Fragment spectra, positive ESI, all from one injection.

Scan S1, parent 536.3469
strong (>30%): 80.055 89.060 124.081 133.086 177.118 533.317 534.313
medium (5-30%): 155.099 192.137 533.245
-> Low-mass fragments fit 133.086 C6H13O3+, 89.060 C4H9O2+. It comes off at 246 s.

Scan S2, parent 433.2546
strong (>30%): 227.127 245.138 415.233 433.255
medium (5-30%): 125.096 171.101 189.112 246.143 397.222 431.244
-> Low-mass fragments fit 171.101 C9H15O3+, 125.096 C8H13O+. It comes off at 247 s.

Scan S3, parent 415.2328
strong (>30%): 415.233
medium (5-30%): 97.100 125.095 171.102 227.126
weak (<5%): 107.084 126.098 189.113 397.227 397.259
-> Ion formula C21H35O8+; adduct and structure open. Another ion of the same compound would help confirm this. (p = 0.96). It comes off at 247 s.
Peak assignments: 415.233 C21H35O8+ (precursor); 189.113 C9H17O4+; 171.102 C9H15O3+; 125.095 C8H13O+; 97.100 C7H13+

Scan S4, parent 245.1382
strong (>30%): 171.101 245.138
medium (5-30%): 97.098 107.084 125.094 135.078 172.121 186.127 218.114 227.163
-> Ion formula C12H21O5+; adduct and structure open. This scan alone may not settle the call. It comes off at 247 s.

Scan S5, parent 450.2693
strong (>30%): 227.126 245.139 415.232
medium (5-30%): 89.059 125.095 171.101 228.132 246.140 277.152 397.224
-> Tentative composition C21H40NO9+. It comes off at 248 s.
Peak assignments: 415.232 C21H35O8+ (loss of H2O + NH3); 245.139 C12H21O5+; 171.101 C9H15O3+; 125.095 C8H13O+; 89.059 C4H9O2+

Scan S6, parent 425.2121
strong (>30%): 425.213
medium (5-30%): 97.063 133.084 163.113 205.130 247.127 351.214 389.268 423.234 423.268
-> No confident match or formula. It comes off at 250 s.

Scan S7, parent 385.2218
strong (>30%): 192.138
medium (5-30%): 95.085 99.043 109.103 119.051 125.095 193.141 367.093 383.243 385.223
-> Tentative composition C20H33O7+. This scan alone may not settle the call. Much of the strong signal is not assigned to this ion. It comes off at 250 s.

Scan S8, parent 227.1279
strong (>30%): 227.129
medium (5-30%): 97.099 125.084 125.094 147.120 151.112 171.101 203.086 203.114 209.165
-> Tentative composition C12H19O4+. May be an in-source fragment. It comes off at 251 s.

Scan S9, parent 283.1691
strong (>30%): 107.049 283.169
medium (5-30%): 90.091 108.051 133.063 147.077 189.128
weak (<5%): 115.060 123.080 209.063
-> Ion formula C19H23O2+; adduct and structure open. This scan alone may not settle the call. (p = 0.94). It comes off at 252 s.
Peak assignments: 283.169 C19H23O2+ (precursor); 189.128 C13H17O+ (loss of C6H6O); 107.049 C7H7O+ (loss of C12H16O)

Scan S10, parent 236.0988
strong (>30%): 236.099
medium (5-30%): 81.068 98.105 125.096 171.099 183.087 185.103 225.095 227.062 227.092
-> Unknown. It comes off at 252 s.

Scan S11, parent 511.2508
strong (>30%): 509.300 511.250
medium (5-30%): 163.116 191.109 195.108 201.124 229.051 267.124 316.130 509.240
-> Tentative composition C24H40NaO10+. Another ion of the same compound would help confirm this. It comes off at 253 s.

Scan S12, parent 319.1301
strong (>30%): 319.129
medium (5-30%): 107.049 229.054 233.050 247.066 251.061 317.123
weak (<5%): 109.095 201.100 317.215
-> Ion formula C19H20NaO3+; adduct and structure open. Another ion of the same compound would help confirm this. It comes off at 255 s.

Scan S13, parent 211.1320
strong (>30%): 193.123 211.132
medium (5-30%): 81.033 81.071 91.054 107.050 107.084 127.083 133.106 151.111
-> Ion formula C12H19O3+; adduct and structure open. This scan alone may not settle the call. It comes off at 257 s.

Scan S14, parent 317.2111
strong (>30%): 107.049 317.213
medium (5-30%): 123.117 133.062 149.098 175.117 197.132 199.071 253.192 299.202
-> Low-mass fragments fit 123.117 C9H15+. It comes off at 259 s.

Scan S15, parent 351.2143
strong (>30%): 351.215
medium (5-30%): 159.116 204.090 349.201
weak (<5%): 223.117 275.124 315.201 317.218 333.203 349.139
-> Tentative composition C18H32NaO5+. This scan alone may not settle the call. It comes off at 259 s.

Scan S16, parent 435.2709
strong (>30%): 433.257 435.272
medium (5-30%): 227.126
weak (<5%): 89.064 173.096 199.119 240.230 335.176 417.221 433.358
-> Tentative composition C23H40NaO6+. This scan alone may not settle the call. It comes off at 260 s.

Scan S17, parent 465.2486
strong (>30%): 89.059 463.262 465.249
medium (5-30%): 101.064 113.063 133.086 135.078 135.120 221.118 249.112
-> Tentative composition C25H37O8+. It comes off at 263 s.

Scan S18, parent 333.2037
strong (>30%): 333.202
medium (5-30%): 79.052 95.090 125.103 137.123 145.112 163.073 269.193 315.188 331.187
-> Tentative composition C18H30NaO4+. It comes off at 263 s.

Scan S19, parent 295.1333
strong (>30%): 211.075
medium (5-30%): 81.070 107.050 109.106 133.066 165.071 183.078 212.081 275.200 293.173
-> Tentative composition C19H19O3+. (p = 0.57). It comes off at 265 s.
Peak assignments: 211.075 C14H11O2+ (loss of C5H8O); 165.071 C13H9+ (loss of C6H10O3); 81.070 C6H9+

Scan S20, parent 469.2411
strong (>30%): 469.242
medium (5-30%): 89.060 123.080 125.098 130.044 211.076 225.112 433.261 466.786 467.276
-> Tentative composition C23H34N4NaO5+. Another ion of the same compound would help confirm this. It comes off at 265 s.

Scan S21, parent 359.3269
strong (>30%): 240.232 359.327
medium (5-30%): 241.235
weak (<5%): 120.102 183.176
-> Likely CCCCCCCCCCCC(=O)NCCC[N+](C)(C)CC(O)CO or a close isomer (C20H43N2O3, [M]+). Likely class: Fatty Acyls. (p = 0.74). It comes off at 265 s.
Peak assignments: 359.327 C20H43N2O3+ (precursor); 240.232 C15H30NO+ (loss of C5H13NO2)
Ranked candidates for C20H43N2O3 [M]+: 74% CCCCCCCCCCCC(=O)NCCC[N+](C)(C)CC(O)CO; 26% other

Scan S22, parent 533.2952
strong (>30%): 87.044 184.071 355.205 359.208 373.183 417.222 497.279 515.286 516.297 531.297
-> Low-mass fragments fit 87.044 C4H7O2+. It comes off at 266 s.

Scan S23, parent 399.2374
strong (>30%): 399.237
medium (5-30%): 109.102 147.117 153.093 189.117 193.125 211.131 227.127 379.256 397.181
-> Tentative composition C21H35O7+. This scan alone may not settle the call. It comes off at 266 s.

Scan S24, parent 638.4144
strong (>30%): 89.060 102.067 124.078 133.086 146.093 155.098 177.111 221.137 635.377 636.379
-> Low-mass fragments fit 133.086 C6H13O3+, 89.060 C4H9O2+. It comes off at 268 s.

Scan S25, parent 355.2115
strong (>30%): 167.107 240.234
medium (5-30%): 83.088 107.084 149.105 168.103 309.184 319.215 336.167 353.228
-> Tentative composition C19H31O6+. Much of the strong signal is not assigned to this ion. It comes off at 269 s.

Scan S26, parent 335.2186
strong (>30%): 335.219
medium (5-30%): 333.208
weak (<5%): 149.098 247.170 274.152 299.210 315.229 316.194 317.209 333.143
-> Tentative composition C18H32NaO4+. This scan alone may not settle the call. It comes off at 271 s.

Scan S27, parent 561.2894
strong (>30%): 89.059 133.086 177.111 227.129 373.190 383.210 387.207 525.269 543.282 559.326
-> Losses from the precursor: 2 H2O to 525.269. Low-mass fragments fit 133.086 C6H13O3+, 89.059 C4H9O2+. It comes off at 273 s.

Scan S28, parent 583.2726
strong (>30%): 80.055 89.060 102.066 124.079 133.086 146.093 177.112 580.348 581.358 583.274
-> Low-mass fragments fit 133.086 C6H13O3+, 102.066 C3H8N3O+, 89.060 C4H9O2+. It comes off at 273 s.

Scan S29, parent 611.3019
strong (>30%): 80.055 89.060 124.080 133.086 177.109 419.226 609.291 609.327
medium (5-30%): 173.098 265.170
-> Low-mass fragments fit 133.086 C6H13O3+, 89.060 C4H9O2+. It comes off at 273 s.

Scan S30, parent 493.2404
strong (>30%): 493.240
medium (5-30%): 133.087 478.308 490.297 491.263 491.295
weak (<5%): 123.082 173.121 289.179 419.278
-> Tentative composition C24H38NaO9+. Another ion of the same compound would help confirm this. It comes off at 275 s.
